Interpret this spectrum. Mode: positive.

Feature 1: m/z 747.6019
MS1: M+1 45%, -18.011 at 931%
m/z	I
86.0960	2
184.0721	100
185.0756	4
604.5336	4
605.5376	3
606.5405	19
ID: Best ion formula, uncertain: C41H84N2O7P+. Another ion of the same compound would help confirm this. Elutes at 712 s. CE 27.
Assigned peaks: 606.5405 C38H72NO4+; 184.0721 C5H15NO4P+

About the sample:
Source: Helicoverpa armigera
Acquired on: Thermo Fusion Tribrid Orbitrap
Time: early response (0.5-6 h)
Treatment: artificial diet (control)
Medium: artificial diet
Method: positive mode
Material: whole larvae
Sample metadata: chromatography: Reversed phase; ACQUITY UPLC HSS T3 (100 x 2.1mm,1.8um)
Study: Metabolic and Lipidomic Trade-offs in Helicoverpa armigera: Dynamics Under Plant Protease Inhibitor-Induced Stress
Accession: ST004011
